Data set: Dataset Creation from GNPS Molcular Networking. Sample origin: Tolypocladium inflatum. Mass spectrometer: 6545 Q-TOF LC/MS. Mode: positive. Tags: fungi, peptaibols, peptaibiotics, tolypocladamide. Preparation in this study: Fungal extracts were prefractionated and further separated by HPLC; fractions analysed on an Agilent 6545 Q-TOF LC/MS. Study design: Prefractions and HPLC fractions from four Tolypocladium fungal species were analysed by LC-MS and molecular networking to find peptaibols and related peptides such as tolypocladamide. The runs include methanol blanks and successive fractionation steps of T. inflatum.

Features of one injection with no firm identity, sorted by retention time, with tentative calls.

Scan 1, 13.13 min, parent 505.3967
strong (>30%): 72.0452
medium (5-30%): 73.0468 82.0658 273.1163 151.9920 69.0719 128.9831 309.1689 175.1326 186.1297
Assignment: Small ions: 82.0658 C5H8N+, 72.0452 C3H6NO+. No formula scored well. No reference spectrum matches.

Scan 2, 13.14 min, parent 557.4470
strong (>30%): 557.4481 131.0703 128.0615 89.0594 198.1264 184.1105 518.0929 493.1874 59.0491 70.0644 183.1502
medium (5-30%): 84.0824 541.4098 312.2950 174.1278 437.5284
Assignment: Small ions: 174.1278 C12H16N+, 131.0703 C6H11O3+, 89.0594 C4H9O2+, 59.0491 C3H7O+. Commonly read as 89.0594 (polyethylene glycol unit), though other structures fit. No formula scored well. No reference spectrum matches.

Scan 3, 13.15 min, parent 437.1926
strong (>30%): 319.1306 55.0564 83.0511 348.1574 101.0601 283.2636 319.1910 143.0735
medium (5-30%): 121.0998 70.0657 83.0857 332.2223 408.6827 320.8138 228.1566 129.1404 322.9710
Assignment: Small ions: 101.0601 C5H9O2+, 83.0857 C6H11+, 70.0657 C4H8N+. Commonly read as 70.0657 (proline immonium), though other structures fit. No formula scored well. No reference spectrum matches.

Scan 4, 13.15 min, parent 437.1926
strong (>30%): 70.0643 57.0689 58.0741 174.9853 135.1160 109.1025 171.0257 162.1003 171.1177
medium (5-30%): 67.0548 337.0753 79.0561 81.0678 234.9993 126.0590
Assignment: Small ions: 171.1177 C13H15+, 67.0548 C5H7+. No formula scored well. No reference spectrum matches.

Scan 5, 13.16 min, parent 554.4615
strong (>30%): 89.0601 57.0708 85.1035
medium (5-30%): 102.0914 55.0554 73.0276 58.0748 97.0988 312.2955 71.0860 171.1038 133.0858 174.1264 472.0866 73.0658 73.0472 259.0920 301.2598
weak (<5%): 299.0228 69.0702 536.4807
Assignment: Best ion formula, uncertain: C29H64NO8+. (p = 0.74).
Peaks: 57.0708 C4H9+; 69.0702 C5H9+; 71.0860 C5H11+; 73.0276 C3H5O2+; 73.0658 C4H9O+; 171.1038 C12H13N+•

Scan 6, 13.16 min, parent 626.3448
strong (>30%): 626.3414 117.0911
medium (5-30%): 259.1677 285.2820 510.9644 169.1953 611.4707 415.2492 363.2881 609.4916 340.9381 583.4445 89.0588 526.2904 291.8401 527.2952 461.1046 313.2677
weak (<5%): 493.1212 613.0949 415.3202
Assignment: Small ions: 169.1953 C12H25+, 117.0911 C6H13O2+. No formula scored well. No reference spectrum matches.

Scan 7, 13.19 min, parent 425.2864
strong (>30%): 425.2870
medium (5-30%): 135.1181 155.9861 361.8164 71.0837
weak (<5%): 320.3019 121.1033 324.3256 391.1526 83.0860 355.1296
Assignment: The ion is C22H42NaO6+. This ion alone may not settle the call.

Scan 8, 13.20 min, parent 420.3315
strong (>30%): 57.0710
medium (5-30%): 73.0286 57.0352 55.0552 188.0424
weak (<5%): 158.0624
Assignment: [M+NH4]+ of C22H42O6, probably Triethylene glycol bis(2-ethylhexanoate), CCCCC(CC)C(=O)OCCOCCOCCOC(=O)C(CC)CCCC. A better scan would help confirm this. (p = 0.80).
Ranked candidates for C22H42O6 [M+NH4]+: 80% Triethylene glycol bis(2-ethylhexanoate), CCCCC(CC)C(=O)OCCOCCOCCOC(=O)C(CC)CCCC; 20% other
Peaks: 55.0552 C4H7+; 57.0710 C4H9+ (piece *CCCC); 73.0286 C3H5O2+
